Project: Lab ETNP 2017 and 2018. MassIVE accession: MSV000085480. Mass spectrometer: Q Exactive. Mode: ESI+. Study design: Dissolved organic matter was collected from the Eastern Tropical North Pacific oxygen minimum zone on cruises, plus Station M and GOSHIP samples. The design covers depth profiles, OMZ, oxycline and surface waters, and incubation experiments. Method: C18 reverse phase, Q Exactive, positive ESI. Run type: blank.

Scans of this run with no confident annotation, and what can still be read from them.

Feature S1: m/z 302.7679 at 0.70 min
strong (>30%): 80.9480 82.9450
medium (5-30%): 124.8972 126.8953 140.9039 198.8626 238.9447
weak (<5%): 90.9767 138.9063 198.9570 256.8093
Likely inorganic or metal-containing ion. (p = 0.80)

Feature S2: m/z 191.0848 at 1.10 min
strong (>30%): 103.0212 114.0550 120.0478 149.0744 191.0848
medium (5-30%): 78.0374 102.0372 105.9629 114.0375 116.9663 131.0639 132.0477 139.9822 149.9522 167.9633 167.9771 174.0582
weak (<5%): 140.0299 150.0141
C7H15N2O2S+; most likely C7H14N2O2S as [M+H]+. No structure assigned. Class: Carboxylic acids and derivatives. (p = 0.88).
Annotated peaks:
191.0848 C7H15N2O2S+ (precursor)
174.0582 C7H12NO2S+ loss of NH3
149.0744 C5H13N2OS+ loss of C2H2O
132.0477 C5H10NOS+ loss of C2H5NO
131.0639 C5H11N2S+ loss of C2H4O2
120.0478 C4H10NOS+ loss of C3H5NO
114.0550 C5H8NO2+ loss of C2H7NS
114.0375 C5H8NS+ loss of C2H7NO2
103.0212 C4H7OS+ loss of C3H8N2O
102.0372 C4H8NS+ loss of C3H7NO2
78.0374 C2H8NS+ loss of C5H7NO2
Candidates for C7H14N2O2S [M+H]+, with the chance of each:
0.25 S-[2-(3-aminopropanoylamino)ethyl] ethanethioate, CC(=O)SCCNC(=O)CCN
0.04 CC(=O)NCCC(=O)SCCN (in silico)
0.71 not listed

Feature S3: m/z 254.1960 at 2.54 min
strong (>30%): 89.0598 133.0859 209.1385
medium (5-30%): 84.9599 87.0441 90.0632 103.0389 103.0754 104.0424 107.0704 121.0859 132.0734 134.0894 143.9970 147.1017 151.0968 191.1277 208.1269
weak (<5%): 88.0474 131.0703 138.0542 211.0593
C11H28NO5+; most likely C11H24O5 as [M+NH4]+. No structure assigned. Class: Organooxygen compounds. (p = 0.75).
Annotated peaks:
209.1385 C9H21O5+ loss of C2H7N
191.1277 C9H19O4+ loss of C2H9NO
151.0968 C6H15O4+ loss of C5H13NO
133.0859 C6H13O3+ loss of C5H15NO2
131.0703 C6H11O3+ loss of C5H17NO2
121.0859 C5H13O3+ loss of C6H15NO2
107.0704 C4H11O3+ loss of C7H17NO2
103.0754 C5H11O2+ loss of C6H17NO3
103.0389 C4H7O3+ loss of C7H21NO2
89.0598 C4H9O2+ loss of C7H19NO3
87.0441 C4H7O2+ loss of C7H21NO3

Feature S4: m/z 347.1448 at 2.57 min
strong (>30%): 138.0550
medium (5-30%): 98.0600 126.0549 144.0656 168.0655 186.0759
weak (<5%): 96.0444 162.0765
Tentatively (NAM)-A, CC(=O)NC1C(O)OC(CO)C(O)C1OC(C)C(=O)NC(C)C(=O)O (C14H24N2O9, [M+H-H2O]+). Class: Organooxygen compounds. (p = 0.51).
Annotated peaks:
186.0759 C8H12NO4+ loss of C6H11NO4
168.0655 C8H10NO3+ loss of C6H13NO5
144.0656 C6H10NO3+
138.0550 C7H8NO2+
126.0549 C6H8NO2+
98.0600 C5H8NO+
96.0444 C5H6NO+
Candidates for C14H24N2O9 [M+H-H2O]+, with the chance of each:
0.51 (NAM)-A, CC(=O)NC1C(O)OC(CO)C(O)C1OC(C)C(=O)NC(C)C(=O)O
0.49 not listed

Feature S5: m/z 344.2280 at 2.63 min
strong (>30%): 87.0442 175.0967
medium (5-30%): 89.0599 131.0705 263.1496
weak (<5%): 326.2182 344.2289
[M+NH4]+ of C14H30O8; a weak lead is heptaethylene glycol, OCCOCCOCCOCCOCCOCCOCCO or something close to it. (p = 0.66).
Annotated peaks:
344.2289 C14H34NO8+ (precursor)
263.1496 C12H23O6+ loss of C2H11NO2
175.0967 C8H15O4+ loss of C6H19NO4
131.0705 C6H11O3+
89.0599 C4H9O2+
87.0442 C4H7O2+
Candidates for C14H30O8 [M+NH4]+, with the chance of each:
0.44 heptaethylene glycol, OCCOCCOCCOCCOCCOCCOCCO
0.56 not listed

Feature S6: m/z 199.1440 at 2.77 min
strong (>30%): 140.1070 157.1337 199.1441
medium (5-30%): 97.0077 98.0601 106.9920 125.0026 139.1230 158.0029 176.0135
C10H19N2O2+; most likely C10H18N2O2 as [M+H]+. No structure assigned. (p = 0.88).
Annotated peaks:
199.1441 C10H19N2O2+ (precursor)
157.1337 C8H17N2O+ loss of C2H2O
140.1070 C8H14NO+ loss of C2H5NO
139.1230 C8H15N2+ loss of C2H4O2
98.0601 C5H8NO+ loss of C5H11NO
Candidates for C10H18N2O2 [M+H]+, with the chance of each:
0.08 CC(=O)NCCCCN1CCCC1=O (in silico)
0.06 N-(4-acetamidobutyl)-2-methylprop-2-enamide, C=C(C)C(=O)NCCCCNC(C)=O
0.04 CC=CC(=O)NCCCCNC(C)=O (in silico)
0.04 N-(5-acetamidopentyl)prop-2-enamide, C=CC(=O)NCCCCCNC(C)=O (in silico)
0.78 not listed

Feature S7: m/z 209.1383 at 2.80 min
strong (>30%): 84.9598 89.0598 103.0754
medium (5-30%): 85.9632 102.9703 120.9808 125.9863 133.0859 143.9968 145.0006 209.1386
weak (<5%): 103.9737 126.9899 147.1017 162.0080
[M+H]+ of C9H20O5; a weak lead is COCCOCCOCCOCCO or something close to it. Some main peaks are unassigned, so the spectrum may be mixed.

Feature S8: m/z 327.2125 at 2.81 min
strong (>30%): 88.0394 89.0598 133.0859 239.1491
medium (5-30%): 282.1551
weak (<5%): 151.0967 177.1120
C13H31N2O7+; most likely C13H27NO7 as [M+NH4]+. No structure assigned. (p = 0.81).
Annotated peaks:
282.1551 C11H24NO7+ loss of C2H7N
239.1491 C10H23O6+ loss of C3H8N2O
177.1120 C8H17O4+ loss of C5H14N2O3
133.0859 C6H13O3+ loss of C7H18N2O4
89.0598 C4H9O2+
88.0394 C3H6NO2+

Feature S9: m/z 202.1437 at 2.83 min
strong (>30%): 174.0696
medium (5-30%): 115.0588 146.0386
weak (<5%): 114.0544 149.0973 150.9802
Tentative composition C10H20NO3+. A better scan would help confirm this. Some main peaks are unassigned, so the spectrum may be mixed.

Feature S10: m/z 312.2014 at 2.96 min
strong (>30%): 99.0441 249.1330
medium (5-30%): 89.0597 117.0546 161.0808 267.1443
[M+NH4]+ of C13H26O7; a weak lead is CCOC(=O)CCOCCOCCOCCOCCO or something close to it. Class: Carboxylic acids and derivatives. (p = 0.51).
Annotated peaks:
267.1443 C11H23O7+ loss of C2H7N
249.1330 C11H21O6+ loss of C2H9NO
161.0808 C7H13O4+ loss of C6H17NO3
117.0546 C5H9O3+ loss of C8H21NO4
99.0441 C5H7O2+
89.0597 C4H9O2+
Candidates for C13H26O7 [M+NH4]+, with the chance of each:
0.35 CCOC(=O)CCOCCOCCOCCOCCO
0.24 CCOCCOCCOCCOCCOCCC(=O)O
0.41 not listed

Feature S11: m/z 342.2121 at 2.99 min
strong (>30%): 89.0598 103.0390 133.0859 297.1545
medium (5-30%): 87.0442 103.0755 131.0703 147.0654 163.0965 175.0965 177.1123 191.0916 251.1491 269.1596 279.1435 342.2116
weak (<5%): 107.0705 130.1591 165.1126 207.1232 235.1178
[M+NH4]+ of C14H28O8; a weak lead is CCOC(=O)COCCOCCOCCOCCOCCO or something close to it. (p = 0.51).
Annotated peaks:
342.2116 C14H32NO8+ (precursor)
297.1545 C12H25O8+ loss of C2H7N
279.1435 C12H23O7+ loss of C2H9NO
269.1596 C11H25O7+ loss of C3H7NO
251.1491 C11H23O6+ loss of C3H9NO2
207.1232 C9H19O5+ loss of C5H13NO3
177.1123 C8H17O4+ loss of C6H15NO4
175.0965 C8H15O4+ loss of C6H17NO4
165.1126 C7H17O4+ loss of C7H15NO4
163.0965 C7H15O4+ loss of C7H17NO4
147.0654 C6H11O4+ loss of C8H21NO4
133.0859 C6H13O3+
131.0703 C6H11O3+
103.0755 C5H11O2+
103.0390 C4H7O3+
89.0598 C4H9O2+
87.0442 C4H7O2+
Candidates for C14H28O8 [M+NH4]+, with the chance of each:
0.42 CCOC(=O)COCCOCCOCCOCCOCCO
0.58 not listed

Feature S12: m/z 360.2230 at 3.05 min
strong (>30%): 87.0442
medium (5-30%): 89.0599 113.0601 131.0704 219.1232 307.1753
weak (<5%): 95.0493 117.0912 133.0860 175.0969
Tentative composition C14H34NO9+. This ion alone may not settle the call. (p = 0.76).
Annotated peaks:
307.1753 C14H27O7+ loss of 2 H2O + NH3
175.0969 C8H15O4+ loss of C6H19NO5
133.0860 C6H13O3+
131.0704 C6H11O3+
117.0912 C6H13O2+
113.0601 C6H9O2+
95.0493 C6H7O+
89.0599 C4H9O2+
87.0442 C4H7O2+

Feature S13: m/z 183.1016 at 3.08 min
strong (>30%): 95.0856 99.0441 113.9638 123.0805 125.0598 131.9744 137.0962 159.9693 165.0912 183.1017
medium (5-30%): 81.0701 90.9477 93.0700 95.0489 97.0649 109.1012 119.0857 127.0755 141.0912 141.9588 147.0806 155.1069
C10H15O3+; most likely C10H14O3 as [M+H]+. No structure assigned. (p = 0.84).
Annotated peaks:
183.1017 C10H15O3+ (precursor)
165.0912 C10H13O2+ loss of H2O
155.1069 C9H15O2+ loss of CO
147.0806 C10H11O+ loss of 2 H2O
141.0912 C8H13O2+ loss of C2H2O
137.0962 C9H13O+ loss of CH2O2
127.0755 C7H11O2+ loss of C3H4O
125.0598 C7H9O2+ loss of C3H6O
123.0805 C8H11O+ loss of C2H4O2
119.0857 C9H11+ loss of CH2O2 + H2O
109.1012 C8H13+ loss of C2H2O3
99.0441 C5H7O2+ loss of C5H8O
97.0649 C6H9O+ loss of C4H6O2
95.0856 C7H11+ loss of C3H4O3
95.0489 C6H7O+ loss of C4H8O2
93.0700 C7H9+ loss of C3H6O3
81.0701 C6H9+ loss of C4H6O3

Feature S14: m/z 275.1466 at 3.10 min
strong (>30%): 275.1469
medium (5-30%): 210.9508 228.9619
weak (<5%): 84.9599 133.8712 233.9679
Ion formula C11H24NaO6+; adduct and structure open. This ion alone may not settle the call.

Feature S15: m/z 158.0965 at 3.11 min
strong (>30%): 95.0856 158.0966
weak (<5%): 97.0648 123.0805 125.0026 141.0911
Tentative composition C11H12N+.

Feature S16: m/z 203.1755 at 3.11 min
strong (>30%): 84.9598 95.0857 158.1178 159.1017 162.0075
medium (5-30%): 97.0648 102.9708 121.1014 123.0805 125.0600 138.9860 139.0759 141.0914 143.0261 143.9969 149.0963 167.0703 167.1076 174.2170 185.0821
Tentative composition C10H23N2O2+. This ion alone may not settle the call. Some main peaks are unassigned, so the spectrum may be mixed.

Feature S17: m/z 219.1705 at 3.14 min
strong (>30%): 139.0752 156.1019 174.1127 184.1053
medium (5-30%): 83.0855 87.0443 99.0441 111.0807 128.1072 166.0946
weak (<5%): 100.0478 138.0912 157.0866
C10H23N2O3+; most likely C10H19NO3 as [M+NH4]+. No structure assigned. (p = 0.87).
Annotated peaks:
174.1127 C8H16NO3+ loss of C2H7N
156.1019 C8H14NO2+ loss of C2H9NO
138.0912 C8H12NO+ loss of C2H11NO2
128.1072 C7H14NO+ loss of C3H9NO2
111.0807 C7H11O+ loss of C3H12N2O2
99.0441 C5H7O2+ loss of C5H16N2O
87.0443 C4H7O2+ loss of C6H16N2O
83.0855 C6H11+ loss of C4H12N2O3

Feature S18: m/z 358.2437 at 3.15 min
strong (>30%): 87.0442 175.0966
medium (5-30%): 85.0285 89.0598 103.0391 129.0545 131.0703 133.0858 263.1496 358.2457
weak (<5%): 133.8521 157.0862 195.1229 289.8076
Tentative composition C15H36NO8+. The call may need more than this one scan. (p = 0.54).
Annotated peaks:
358.2457 C15H36NO8+ (precursor)
263.1496 C12H23O6+ loss of C3H13NO2
195.1229 C8H19O5+ loss of C7H17NO3
175.0966 C8H15O4+ loss of C7H21NO4
157.0862 C8H13O3+
133.0858 C6H13O3+
131.0703 C6H11O3+
129.0545 C6H9O3+
103.0391 C4H7O3+
89.0598 C4H9O2+
87.0442 C4H7O2+
85.0285 C4H5O2+

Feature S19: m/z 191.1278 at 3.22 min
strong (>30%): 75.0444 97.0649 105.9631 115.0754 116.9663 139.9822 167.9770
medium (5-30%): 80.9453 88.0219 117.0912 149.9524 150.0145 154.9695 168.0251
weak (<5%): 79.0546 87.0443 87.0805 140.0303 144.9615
Ion formula C9H19O4+; adduct and structure open. Some main peaks are unassigned, so the spectrum may be mixed.

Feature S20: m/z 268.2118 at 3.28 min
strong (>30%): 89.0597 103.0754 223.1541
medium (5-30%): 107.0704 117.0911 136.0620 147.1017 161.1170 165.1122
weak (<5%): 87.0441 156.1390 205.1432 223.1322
C12H30NO5+; most likely C12H26O5 as [M+NH4]+. No structure assigned. Class: Organooxygen compounds. (p = 0.87).
Annotated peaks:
223.1541 C10H23O5+ loss of C2H7N
165.1122 C7H17O4+ loss of C5H13NO
147.1017 C7H15O3+ loss of C5H15NO2
117.0911 C6H13O2+ loss of C6H17NO3
107.0704 C4H11O3+ loss of C8H19NO2
103.0754 C5H11O2+ loss of C7H19NO3
89.0597 C4H9O2+ loss of C8H21NO3

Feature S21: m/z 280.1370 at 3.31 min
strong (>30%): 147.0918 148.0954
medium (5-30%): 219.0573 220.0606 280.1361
Tentative composition C14H19N2O4+. What was isolated is the M+1 isotope of that ion.

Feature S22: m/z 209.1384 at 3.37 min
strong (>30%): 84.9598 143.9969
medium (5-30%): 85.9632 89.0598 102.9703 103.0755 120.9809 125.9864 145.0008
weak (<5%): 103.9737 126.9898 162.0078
Ion formula C9H21O5+; adduct and structure open. A better scan would help confirm this. Some main peaks are unassigned, so the spectrum may be mixed.
